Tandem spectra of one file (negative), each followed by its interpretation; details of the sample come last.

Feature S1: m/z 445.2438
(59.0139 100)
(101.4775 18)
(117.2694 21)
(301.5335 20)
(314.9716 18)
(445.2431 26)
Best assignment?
Best ion formula, uncertain: C22H37O9-. A better scan would help confirm this. The spectrum may be mixed. Observed at 15.3 min. CE 30.
Peak assignments: 59.0139 = C2H3O2-; 445.2431 = C22H37O9- precursor

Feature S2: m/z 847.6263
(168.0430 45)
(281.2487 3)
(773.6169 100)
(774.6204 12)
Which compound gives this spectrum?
Best ion formula, uncertain: C46H89NO10P-. The selected precursor is its M+1 isotope peak. The spectrum may be mixed. Observed at 15.3 min. CE 30.

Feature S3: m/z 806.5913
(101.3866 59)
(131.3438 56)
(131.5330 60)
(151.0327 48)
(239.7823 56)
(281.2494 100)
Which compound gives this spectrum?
Best ion formula, uncertain: C44H85ClNO9-. Another ion of the same compound would help confirm this. Much of the strong signal is not assigned to this ion. Observed at 15.3 min. CE 30.

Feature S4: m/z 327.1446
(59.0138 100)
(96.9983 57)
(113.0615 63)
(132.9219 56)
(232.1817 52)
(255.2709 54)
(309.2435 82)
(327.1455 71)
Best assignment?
Best ion formula, uncertain: C16H23O7-. A better scan would help confirm this. The spectrum may be mixed. Observed at 15.3 min. CE 30.

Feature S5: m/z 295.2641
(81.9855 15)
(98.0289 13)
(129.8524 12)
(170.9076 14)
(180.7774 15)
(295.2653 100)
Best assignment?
Best ion formula, uncertain: C19H35O2-. Possibly formed in the source. The spectrum may be mixed. Observed at 15.3 min. CE 30.

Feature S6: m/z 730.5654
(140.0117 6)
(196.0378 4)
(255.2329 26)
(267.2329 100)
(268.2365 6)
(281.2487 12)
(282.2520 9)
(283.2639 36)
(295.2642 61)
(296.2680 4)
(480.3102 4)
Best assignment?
A weak lead: PE O-36:2, C41H80NO7P, [M-H]-. The selected precursor is its M+2 isotope peak. The spectrum may be mixed. Observed at 15.3 min. CE 30.

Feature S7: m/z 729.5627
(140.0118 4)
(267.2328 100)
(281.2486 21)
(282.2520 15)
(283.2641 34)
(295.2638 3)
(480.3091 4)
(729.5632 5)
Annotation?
Probably PE O-36:2, C41H80NO7P, as [M-H]-. The selected precursor is its M+1 isotope peak. Observed at 15.3 min. CE 30.

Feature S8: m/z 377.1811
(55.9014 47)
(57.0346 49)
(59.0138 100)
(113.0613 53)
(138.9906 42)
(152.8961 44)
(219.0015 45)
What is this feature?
Best ion formula, uncertain: C17H29O9-. A better scan would help confirm this. Observed at 15.3 min. CE 30.
Peak assignments: 57.0346 = C3H5O-; 59.0138 = C2H3O2-; 113.0613 = C6H9O2-

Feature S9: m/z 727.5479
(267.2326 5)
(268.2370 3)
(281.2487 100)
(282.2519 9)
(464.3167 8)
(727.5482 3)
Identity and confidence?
Probably PE O-36:3, C41H78NO7P, as [M-H]-. The selected precursor is its M+1 isotope peak. Observed at 15.3 min. CE 30.

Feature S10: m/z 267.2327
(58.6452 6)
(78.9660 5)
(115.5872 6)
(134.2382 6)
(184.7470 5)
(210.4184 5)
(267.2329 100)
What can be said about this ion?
Best ion formula, uncertain: C17H31O2-. A better scan would help confirm this. Observed at 15.3 min. CE 30.

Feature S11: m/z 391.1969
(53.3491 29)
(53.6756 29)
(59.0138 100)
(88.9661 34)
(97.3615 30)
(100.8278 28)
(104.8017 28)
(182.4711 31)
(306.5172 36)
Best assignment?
Ion formula C18H31O9-; adduct and structure open. A better scan would help confirm this. Much of the strong signal is not assigned to this ion. Observed at 15.3 min. CE 30.

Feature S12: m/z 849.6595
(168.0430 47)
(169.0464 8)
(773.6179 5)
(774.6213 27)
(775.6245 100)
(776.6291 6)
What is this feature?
Best ion formula, uncertain: C46H92N2O9P-. The selected precursor is its M+2 isotope peak. Observed at 15.3 min. CE 30.

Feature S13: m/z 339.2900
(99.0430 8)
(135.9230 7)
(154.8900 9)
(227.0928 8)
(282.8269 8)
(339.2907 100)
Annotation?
Best ion formula, uncertain: C21H39O3-. The spectrum may be mixed. Observed at 15.3 min. CE 30.

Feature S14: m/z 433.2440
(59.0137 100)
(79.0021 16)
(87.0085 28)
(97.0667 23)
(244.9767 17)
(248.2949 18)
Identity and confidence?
Best ion formula, uncertain: C21H37O9-. The spectrum may be mixed. Observed at 15.3 min. CE 30.
Peak assignments: 59.0137 = C2H3O2-; 87.0085 = C3H3O3-; 97.0667 = C6H9O-

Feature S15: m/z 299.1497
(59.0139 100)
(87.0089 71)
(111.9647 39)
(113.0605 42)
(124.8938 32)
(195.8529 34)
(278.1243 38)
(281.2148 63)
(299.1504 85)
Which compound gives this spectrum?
Best ion formula, uncertain: C15H23O6-. A better scan would help confirm this. The spectrum may be mixed. Observed at 15.3 min. CE 30.
Peak assignments: 59.0139 = C2H3O2-; 87.0089 = C3H3O3-; 113.0605 = C6H9O2-; 299.1504 = C15H23O6- precursor

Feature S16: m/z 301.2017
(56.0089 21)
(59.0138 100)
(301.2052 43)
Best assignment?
Ion formula C16H29O5-; adduct and structure open. A better scan would help confirm this. The spectrum may be mixed. Observed at 15.3 min. CE 30.
Peak assignments: 59.0138 = C2H3O2-; 301.2052 = C16H29O5- precursor

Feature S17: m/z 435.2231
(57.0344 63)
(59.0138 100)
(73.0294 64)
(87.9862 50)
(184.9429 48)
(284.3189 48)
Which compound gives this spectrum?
Best ion formula, uncertain: C20H35O10-. Observed at 15.3 min. CE 30.
Peak assignments: 57.0344 = C3H5O-; 59.0138 = C2H3O2-; 73.0294 = C3H5O2-

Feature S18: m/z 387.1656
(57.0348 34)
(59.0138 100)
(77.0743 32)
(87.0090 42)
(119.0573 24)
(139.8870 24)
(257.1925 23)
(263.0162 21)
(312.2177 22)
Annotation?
Best ion formula, uncertain: C18H27O9-. A better scan would help confirm this. The spectrum may be mixed. Observed at 15.3 min. CE 30.
Peak assignments: 57.0348 = C3H5O-; 59.0138 = C2H3O2-; 87.0090 = C3H3O3-

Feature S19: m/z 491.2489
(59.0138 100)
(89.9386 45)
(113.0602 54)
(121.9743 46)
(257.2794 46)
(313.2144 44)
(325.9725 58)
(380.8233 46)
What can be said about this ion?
Best ion formula, uncertain: C23H39O11-. Another ion of the same compound would help confirm this. Much of the strong signal is not assigned to this ion. Observed at 15.3 min. CE 30.

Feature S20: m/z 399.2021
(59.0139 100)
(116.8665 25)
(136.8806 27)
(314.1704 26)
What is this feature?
Best ion formula, uncertain: C20H31O8-. The spectrum may be mixed. Observed at 15.3 min. CE 30.
Peak assignments: 59.0139 = C2H3O2-

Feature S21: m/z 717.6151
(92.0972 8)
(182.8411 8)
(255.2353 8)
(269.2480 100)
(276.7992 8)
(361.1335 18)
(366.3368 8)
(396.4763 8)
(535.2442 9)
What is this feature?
Best ion formula, uncertain: C42H83O8-. The selected precursor is its M+2 isotope peak. Observed at 15.3 min. CE 30.

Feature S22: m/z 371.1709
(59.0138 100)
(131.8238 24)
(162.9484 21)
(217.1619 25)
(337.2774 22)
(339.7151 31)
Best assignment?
Ion formula C18H27O8-; adduct and structure open. A better scan would help confirm this. The spectrum may be mixed. Observed at 15.3 min. CE 30.

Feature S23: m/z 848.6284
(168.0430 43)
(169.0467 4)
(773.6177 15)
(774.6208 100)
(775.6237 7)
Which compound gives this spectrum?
Best ion formula, uncertain: C46H89NO10P-. The selected precursor is its M+2 isotope peak. The spectrum may be mixed. Observed at 15.4 min. CE 30.

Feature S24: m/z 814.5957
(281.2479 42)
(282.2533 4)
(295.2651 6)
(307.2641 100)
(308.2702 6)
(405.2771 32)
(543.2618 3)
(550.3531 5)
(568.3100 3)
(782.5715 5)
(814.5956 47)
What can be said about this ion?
C45H85NO9P-; most likely C45H86NO9P as [M-H]-. No structure assigned. Class: Glycerophospholipids. Observed at 15.3 min. CE 30.
Peak assignments: 281.2479 = C18H33O2-; 295.2651 = C19H35O2-; 307.2641 = C20H35O2-; 405.2771 = C21H42O5P-; 782.5715 = C44H81NO8P- (CH4O lost); 814.5956 = C45H85NO9P- precursor

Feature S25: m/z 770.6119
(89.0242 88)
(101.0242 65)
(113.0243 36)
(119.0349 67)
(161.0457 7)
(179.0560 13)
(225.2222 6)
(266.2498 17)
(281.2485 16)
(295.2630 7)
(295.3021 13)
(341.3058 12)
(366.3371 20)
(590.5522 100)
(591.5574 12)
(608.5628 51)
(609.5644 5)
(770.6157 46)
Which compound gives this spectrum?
C44H84NO9-; most likely C44H85NO9 as [M-H]-. No structure assigned. Observed at 15.3 min. CE 30.
Peak assignments: 89.0242 = C3H5O3-; 101.0242 = C4H5O3-; 113.0243 = C5H5O3-; 119.0349 = C4H7O4-; 161.0457 = C6H9O5-; 179.0560 = C6H11O6-; 225.2222 = C15H29O-; 266.2498 = C17H32NO-; 281.2485 = C18H33O2-; 341.3058 = C21H41O3-; 366.3371 = C23H44NO2-; 590.5522 = C38H72NO3-; 608.5628 = C38H74NO4-; 770.6157 = C44H84NO9- precursor

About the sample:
Source: Caenorhabditis elegans
Instrument: Thermo Orbitrap ID-X Tribrid
Time: day 1 adult
Medium: NGM plates with OP50, 51 mM NaCl
Genotype: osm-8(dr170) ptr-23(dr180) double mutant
Material: whole worms (day 1 adults)
Method: negative mode lipidomics, C18
Sample: sample source: C.Elegans tissue
Title: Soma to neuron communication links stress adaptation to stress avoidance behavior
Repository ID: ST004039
